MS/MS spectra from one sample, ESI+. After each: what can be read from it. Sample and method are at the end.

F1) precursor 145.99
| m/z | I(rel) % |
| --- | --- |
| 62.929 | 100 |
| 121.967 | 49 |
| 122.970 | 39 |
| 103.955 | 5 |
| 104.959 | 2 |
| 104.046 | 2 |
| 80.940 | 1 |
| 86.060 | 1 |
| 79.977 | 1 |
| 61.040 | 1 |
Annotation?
Reads as inorganic or metal-containing ion. Estimated probability 0.80. tR 3.9 min.

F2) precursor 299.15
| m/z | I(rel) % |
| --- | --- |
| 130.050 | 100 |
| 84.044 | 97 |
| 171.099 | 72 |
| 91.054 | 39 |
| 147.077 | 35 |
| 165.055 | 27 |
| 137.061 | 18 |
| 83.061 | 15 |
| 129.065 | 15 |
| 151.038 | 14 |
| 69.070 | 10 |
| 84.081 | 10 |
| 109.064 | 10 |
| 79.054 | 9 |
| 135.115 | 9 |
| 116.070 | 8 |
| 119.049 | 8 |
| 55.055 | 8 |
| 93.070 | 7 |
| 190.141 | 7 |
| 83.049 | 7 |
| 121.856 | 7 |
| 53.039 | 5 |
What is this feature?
By mass alone: 147.077 C5H11N2O3+, 129.065 C5H9N2O2+, 109.064 C7H9O+, 93.070 C7H9+, 91.054 C7H7+, 84.081 C5H10N+, 84.044 C4H6NO+, 83.061 C4H7N2+, 83.049 C5H7O+, 79.054 C6H7+, 69.070 C5H9+, 55.055 C4H7+, 53.039 C4H5+. Possible markers: 91.054 (benzyl or tropylium), 84.044 (glutamate or glutamine fragment). tR 3.9 min.

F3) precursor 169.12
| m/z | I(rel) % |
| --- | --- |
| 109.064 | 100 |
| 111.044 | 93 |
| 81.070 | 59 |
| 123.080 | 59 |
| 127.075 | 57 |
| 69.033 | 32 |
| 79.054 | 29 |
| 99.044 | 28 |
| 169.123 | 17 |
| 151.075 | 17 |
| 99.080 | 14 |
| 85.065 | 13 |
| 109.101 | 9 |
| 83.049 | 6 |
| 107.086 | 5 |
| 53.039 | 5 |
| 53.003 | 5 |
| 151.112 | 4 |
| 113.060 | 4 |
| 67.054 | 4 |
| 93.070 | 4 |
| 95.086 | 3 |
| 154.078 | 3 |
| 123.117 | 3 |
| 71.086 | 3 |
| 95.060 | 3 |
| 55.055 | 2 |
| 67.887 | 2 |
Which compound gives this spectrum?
By mass alone: 127.075 C7H11O2+, 123.080 C8H11O+, 109.064 C7H9O+, 99.080 C6H11O+, 99.044 C5H7O2+. tR 3.9 min.

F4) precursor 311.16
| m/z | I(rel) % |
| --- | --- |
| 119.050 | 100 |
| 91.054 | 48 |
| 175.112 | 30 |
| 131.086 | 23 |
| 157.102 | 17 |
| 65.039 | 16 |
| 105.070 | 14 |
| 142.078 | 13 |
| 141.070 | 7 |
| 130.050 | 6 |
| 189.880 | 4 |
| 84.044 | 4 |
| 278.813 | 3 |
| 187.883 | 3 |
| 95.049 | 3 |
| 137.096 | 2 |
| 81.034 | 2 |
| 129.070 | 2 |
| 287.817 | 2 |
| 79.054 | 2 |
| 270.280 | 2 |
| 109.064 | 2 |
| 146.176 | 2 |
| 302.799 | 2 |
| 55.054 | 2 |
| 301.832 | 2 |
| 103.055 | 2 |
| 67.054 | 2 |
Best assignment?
By mass alone: 157.102 C12H13+, 141.070 C11H9+, 131.086 C10H11+, 130.050 C5H8NO3+, 105.070 C8H9+, 91.054 C7H7+, 65.039 C5H5+. Possible markers: 91.054 (benzyl or tropylium). tR 3.9 min.

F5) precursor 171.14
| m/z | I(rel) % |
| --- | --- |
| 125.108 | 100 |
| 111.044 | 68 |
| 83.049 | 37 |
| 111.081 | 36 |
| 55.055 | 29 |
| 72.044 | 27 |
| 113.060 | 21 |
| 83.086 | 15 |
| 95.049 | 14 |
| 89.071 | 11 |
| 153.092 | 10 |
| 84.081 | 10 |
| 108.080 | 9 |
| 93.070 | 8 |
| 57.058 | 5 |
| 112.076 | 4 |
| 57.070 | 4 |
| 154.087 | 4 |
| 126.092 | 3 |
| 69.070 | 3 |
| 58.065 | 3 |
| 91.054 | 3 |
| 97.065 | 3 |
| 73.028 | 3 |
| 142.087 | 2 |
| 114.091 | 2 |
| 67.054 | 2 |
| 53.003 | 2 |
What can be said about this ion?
By mass alone: 113.060 C6H9O2+, 111.081 C7H11O+, 83.086 C6H11+, 83.049 C5H7O+, 55.055 C4H7+. tR 3.9 min.

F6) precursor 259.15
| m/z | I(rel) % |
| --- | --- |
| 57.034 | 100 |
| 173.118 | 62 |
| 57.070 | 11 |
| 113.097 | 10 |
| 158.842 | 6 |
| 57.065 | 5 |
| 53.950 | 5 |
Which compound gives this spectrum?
By mass alone: 57.070 C4H9+, 57.034 C3H5O+. tR 3.9 min.

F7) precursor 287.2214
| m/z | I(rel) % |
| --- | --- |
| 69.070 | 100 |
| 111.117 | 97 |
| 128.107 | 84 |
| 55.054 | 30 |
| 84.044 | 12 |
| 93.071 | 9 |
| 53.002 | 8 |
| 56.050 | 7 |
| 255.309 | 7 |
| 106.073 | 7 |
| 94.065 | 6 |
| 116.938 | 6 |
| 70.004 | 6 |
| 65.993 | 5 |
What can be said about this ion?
By mass alone: 111.117 C8H15+, 94.065 C6H8N+, 84.044 C4H6NO+, 69.070 C5H9+, 56.050 C3H6N+, 55.054 C4H7+. tR 3.9 min.

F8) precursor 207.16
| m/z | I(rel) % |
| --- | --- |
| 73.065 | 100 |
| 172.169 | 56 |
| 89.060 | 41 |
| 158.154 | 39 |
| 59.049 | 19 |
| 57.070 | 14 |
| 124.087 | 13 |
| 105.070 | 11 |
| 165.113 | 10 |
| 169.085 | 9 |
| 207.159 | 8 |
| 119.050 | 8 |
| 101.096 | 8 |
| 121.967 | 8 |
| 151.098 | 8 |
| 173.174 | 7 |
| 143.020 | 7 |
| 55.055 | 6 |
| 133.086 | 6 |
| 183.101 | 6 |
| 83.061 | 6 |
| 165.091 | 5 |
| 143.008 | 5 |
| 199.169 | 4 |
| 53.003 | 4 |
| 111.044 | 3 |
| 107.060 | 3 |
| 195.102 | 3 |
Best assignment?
By mass alone: 165.113 C7H17O4+, 158.154 C9H20NO+, 151.098 C7H11N4+, 133.086 C6H13O3+, 124.087 C6H10N3+, 101.096 C6H13O+, 89.060 C4H9O2+, 83.061 C4H7N2+, 73.065 C4H9O+, 59.049 C3H7O+, 57.070 C4H9+. Possible markers: 89.060 (polyethylene glycol unit). tR 3.9 min.

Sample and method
Species: Homo sapiens
Instrument: Q Exactive
Extract: chloroform/methanol/water (1:3:1)
Smoking: NonSmoker
Method: pHILIC, Q Exactive, positive mode MS/MS
Material: urine
Clinical group: resistant hypertension patients
Study: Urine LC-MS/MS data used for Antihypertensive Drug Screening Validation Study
